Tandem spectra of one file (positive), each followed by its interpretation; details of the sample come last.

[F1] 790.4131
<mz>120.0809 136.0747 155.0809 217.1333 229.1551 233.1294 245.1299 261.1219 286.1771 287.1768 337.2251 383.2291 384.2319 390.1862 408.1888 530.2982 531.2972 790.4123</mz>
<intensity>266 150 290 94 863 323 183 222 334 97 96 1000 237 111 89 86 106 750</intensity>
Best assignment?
Likely CCC(C)C(NC(=O)C1CCCN1C(=O)CNC(=O)C1CCCN1C(=O)C(Cc1ccccc1)NC(=O)C1CCCN1C(=O)C(N)Cc1ccc(O)cc1)C(=O)O or a close isomer (C41H55N7O9, [M+H]+). It comes off at 3.0 min.
Possible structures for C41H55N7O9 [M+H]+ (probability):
CCC(C)C(NC(=O)C1CCCN1C(=O)CNC(=O)C1CCCN1C(=O)C(Cc1ccccc1)NC(=O)C1CCCN1C(=O)C(N)Cc1ccc(O)cc1)C(=O)O: 0.72
none of these: 0.28

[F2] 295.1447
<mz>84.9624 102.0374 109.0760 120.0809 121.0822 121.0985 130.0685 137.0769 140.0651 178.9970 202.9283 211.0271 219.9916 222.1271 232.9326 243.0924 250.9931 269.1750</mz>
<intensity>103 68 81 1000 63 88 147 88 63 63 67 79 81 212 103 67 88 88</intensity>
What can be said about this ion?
C18H19N2O2+; most likely C18H18N2O2 as [M+H]+. No structure assigned. It comes off at 3.5 min.

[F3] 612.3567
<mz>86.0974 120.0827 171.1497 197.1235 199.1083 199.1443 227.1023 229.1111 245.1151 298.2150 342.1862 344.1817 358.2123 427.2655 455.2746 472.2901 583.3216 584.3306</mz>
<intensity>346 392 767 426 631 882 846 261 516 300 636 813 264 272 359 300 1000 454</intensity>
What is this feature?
Small ions: 171.1497 C9H19N2O+, 86.0974 C5H12N+. Often a marker: 86.0974 (leucine or isoleucine immonium); isomers are possible. No confident formula. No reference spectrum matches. It comes off at 3.3 min.

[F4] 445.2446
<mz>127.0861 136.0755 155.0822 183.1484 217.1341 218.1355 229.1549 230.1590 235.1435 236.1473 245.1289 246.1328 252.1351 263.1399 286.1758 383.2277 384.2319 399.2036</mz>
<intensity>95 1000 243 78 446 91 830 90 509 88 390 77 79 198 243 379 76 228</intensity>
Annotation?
Neutral losses: C2H6O to 399.2036. Tentative formulas, best first: C23H33N4O5+ 0.14. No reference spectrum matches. It comes off at 3.1 min.

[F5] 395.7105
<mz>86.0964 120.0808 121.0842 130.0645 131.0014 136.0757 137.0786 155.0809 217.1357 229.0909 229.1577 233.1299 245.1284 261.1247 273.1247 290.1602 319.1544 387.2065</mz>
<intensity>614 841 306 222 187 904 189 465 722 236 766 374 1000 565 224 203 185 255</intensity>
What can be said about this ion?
Small ions: 130.0645 C9H8N+, 120.0808 C8H10N+, 86.0964 C5H12N+. Often a marker: 130.0645 (indole methylene), 120.0808 (phenylalanine immonium), 86.0964 (leucine or isoleucine immonium); isomers are possible. No confident formula. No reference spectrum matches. It comes off at 3.0 min.

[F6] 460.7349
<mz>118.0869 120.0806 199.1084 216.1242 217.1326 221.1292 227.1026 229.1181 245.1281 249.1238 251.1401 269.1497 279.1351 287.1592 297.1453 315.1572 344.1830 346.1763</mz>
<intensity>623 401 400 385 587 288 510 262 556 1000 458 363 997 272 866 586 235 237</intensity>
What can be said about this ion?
Small ions: 120.0806 C8H10N+, 118.0869 C5H12NO2+. Often a marker: 120.0806 (phenylalanine immonium); isomers are possible. No confident formula. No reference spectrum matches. It comes off at 2.7 min.

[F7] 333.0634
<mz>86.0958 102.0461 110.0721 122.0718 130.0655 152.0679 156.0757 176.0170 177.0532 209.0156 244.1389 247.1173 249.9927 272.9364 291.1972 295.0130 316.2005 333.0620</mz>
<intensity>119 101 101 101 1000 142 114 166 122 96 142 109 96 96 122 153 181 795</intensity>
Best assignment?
Likely Sulfadimethoxine, COc1cc(NS(=O)(=O)c2ccc(N)cc2)nc(OC)n1 or a close isomer (C12H14N4O4S, [M+Na]+). Another ion of the same compound would help confirm this. It comes off at 3.4 min.

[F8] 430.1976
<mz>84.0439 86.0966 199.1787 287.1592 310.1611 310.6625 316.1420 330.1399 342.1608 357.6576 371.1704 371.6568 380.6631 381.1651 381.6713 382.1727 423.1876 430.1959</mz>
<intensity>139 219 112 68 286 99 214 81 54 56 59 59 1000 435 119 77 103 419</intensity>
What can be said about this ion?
Small ions: 86.0966 C5H12N+, 84.0439 C4H6NO+. Often a marker: 86.0966 (leucine or isoleucine immonium); isomers are possible. No confident formula. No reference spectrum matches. It comes off at 2.9 min.

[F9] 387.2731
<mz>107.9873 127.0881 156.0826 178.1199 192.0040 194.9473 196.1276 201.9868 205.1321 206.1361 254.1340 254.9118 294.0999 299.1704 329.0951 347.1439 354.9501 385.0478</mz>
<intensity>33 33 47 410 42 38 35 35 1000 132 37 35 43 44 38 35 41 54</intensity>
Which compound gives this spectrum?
Tentative composition C20H36N4NaO2+. This scan alone may not settle the call. It comes off at 3.4 min.

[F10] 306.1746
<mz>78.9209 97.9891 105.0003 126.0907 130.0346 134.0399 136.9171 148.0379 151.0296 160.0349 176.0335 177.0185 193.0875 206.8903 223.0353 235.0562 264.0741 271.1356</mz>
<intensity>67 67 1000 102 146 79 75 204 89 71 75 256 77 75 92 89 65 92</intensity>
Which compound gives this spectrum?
C14H28NO4S+; most likely C14H27NO4S as [M+H]+. No structure assigned. This scan alone may not settle the call. It comes off at 3.9 min.

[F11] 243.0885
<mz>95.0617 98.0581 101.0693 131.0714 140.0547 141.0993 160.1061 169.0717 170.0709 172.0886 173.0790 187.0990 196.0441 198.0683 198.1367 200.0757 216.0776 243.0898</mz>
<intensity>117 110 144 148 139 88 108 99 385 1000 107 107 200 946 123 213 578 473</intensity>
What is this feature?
Neutral losses: HCN to 216.0776. Peaks explained: 216.0776 C11H10N3O2+, 170.0709 C10H8N3+. Tentative composition C12H11N4O2+. It comes off at 3.0 min.

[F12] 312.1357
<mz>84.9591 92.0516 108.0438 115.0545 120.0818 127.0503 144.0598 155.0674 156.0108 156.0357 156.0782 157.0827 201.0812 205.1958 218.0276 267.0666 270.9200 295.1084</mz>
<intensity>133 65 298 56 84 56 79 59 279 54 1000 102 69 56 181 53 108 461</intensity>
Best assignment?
Neutral losses: NH3 to 295.1084. C17H18N3O3+; most likely C17H17N3O3 as [M+H]+. No structure assigned. This scan alone may not settle the call. It comes off at 3.3 min.

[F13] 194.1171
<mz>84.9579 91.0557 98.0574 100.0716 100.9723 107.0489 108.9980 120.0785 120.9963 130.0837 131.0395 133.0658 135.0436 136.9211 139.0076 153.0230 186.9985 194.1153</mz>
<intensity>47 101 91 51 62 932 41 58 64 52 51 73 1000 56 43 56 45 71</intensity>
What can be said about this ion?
Neutral losses: C3H9N to 135.0436. Composition C11H16NO2+; not identified further. This scan alone may not settle the call. It comes off at 3.9 min.

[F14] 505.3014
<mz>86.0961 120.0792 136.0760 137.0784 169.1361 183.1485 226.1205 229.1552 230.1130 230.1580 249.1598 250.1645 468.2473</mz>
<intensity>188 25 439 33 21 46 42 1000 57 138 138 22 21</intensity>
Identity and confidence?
Tentatively CCC(C)C(NC(=O)C1CCCN1C(=O)C(NC(=O)C(N)Cc1ccc(O)cc1)C(C)CC)C(=O)O or a related isomer (C26H40N4O6, [M+H]+). It comes off at 2.7 min.
Possible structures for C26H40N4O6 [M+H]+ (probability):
CCC(C)C(NC(=O)C1CCCN1C(=O)C(NC(=O)C(N)Cc1ccc(O)cc1)C(C)CC)C(=O)O: 0.38
CCC(C)C(NC(=O)C1CCCN1C(=O)C(CC(C)C)NC(=O)C(N)Cc1ccc(O)cc1)C(=O)O (in silico): 0.03
CCC(C)C(NC(=O)C(N)Cc1ccc(O)cc1)C(=O)N1CCCC1C(=O)NC(CC(C)C)C(=O)O (in silico): 0.03
none of these: 0.56

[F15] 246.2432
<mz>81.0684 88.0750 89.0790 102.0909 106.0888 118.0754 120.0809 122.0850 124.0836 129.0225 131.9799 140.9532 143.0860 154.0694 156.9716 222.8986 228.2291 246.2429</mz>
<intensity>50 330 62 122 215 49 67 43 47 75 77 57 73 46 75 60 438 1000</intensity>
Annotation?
Tentative composition C14H32NO2+. It comes off at 3.6 min.

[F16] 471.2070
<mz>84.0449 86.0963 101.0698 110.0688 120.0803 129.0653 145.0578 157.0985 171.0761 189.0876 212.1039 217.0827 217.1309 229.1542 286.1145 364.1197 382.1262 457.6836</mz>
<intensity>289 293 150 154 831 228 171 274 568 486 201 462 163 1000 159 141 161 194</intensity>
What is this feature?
Small ions: 171.0761 C7H11N2O3+, 129.0653 C5H9N2O2+, 120.0803 C8H10N+, 86.0963 C5H12N+, 84.0449 C4H6NO+. Often a marker: 120.0803 (phenylalanine immonium), 86.0963 (leucine or isoleucine immonium), 84.0449 (glutamate or glutamine fragment); isomers are possible. No confident formula. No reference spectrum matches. It comes off at 2.9 min.

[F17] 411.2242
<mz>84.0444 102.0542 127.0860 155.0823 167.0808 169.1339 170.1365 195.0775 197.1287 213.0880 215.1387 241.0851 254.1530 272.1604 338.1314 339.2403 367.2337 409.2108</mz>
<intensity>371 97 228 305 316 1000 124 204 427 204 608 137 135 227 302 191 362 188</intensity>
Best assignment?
Neutral losses: CO2 to 367.2337. Tentative composition C19H31N4O6+. This scan alone may not settle the call. It comes off at 2.9 min.

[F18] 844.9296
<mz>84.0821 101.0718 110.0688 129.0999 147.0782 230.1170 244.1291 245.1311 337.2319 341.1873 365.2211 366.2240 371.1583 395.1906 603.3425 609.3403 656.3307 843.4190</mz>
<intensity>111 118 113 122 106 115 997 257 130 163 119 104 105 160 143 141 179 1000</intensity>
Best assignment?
Small ions: 101.0718 C4H9N2O+. No confident formula. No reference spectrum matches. It comes off at 3.0 min.

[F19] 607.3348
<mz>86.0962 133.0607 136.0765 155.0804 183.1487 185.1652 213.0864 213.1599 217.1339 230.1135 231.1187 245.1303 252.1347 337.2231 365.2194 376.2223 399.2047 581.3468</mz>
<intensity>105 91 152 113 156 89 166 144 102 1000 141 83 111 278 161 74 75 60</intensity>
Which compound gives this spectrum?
Small ions: 136.0765 C8H10NO+, 86.0962 C5H12N+. Often a marker: 136.0765 (tyrosine immonium); isomers are possible. No confident formula. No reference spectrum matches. It comes off at 3.1 min.

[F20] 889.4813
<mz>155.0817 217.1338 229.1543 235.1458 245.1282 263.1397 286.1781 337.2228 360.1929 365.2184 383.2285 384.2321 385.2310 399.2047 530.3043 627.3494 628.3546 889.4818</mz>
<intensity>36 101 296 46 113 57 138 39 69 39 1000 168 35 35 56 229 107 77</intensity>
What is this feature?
Tentatively CCC(C)C(NC(=O)C1CCCN1C(=O)CNC(=O)C1CCCN1C(=O)C(Cc1ccccc1)NC(=O)C1CCCN1C(=O)C(Cc1ccc(O)cc1)NC(=O)C(N)C(C)C)C(=O)O or a related isomer (C46H64N8O10, [M+H]+). Class: Carboxylic acids and derivatives. It comes off at 3.1 min.
Possible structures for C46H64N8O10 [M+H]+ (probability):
CCC(C)C(NC(=O)C1CCCN1C(=O)CNC(=O)C1CCCN1C(=O)C(Cc1ccccc1)NC(=O)C1CCCN1C(=O)C(Cc1ccc(O)cc1)NC(=O)C(N)C(C)C)C(=O)O: 0.38
none of these: 0.62

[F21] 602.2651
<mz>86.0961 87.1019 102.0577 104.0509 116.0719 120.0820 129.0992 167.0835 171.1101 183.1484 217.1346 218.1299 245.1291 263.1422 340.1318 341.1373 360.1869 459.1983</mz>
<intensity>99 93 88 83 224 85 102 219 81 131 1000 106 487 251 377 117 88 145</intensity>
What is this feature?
C29H40N5O7S+; most likely C29H39N5O7S as [M+H]+. No structure assigned. This scan alone may not settle the call. It comes off at 3.2 min.
Possible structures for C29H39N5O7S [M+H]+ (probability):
CSCCC(NC(=O)C1CCC(=O)N1)C(=O)N1CCCC1C(=O)NC(Cc1ccccc1)C(=O)N1CCCC1C(=O)O (in silico): 0.20
none of these: 0.80

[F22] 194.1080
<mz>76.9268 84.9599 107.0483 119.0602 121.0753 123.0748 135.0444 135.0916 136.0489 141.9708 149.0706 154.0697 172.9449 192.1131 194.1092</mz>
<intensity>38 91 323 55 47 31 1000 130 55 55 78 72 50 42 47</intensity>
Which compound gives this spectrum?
No confident formula. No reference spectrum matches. It comes off at 4.0 min.

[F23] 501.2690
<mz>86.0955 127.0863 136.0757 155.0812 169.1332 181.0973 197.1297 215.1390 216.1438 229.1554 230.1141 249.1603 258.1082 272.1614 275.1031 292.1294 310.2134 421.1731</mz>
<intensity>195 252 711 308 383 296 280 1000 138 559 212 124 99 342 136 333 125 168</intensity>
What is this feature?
Small ions: 86.0955 C5H12N+. Often a marker: 86.0955 (leucine or isoleucine immonium); isomers are possible. No confident formula. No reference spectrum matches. It comes off at 2.7 min.

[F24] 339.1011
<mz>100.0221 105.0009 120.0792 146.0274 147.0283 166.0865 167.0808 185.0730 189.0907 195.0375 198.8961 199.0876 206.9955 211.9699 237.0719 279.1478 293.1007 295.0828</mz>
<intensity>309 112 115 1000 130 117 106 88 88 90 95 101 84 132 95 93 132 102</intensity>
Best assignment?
Tentative composition C15H19N2O5S+. It comes off at 2.9 min.

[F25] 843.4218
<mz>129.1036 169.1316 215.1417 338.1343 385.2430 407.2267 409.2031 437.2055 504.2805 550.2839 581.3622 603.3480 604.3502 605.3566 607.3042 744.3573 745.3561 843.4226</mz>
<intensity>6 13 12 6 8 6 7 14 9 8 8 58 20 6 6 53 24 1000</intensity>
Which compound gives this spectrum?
C38H60N8NaO12+; most likely C38H60N8O12 as [M+Na]+. No structure assigned. Another ion of the same compound would help confirm this. It comes off at 2.9 min.

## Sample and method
Organism: Cutibacterium acnes
Instrument: maXis
Medium: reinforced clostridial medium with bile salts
Time: 72 h anaerobic incubation
Strain: Propionibacterium acnes HL027PA2
Method: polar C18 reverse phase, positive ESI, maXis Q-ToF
Material: bacterial culture
Extract: methanol
Data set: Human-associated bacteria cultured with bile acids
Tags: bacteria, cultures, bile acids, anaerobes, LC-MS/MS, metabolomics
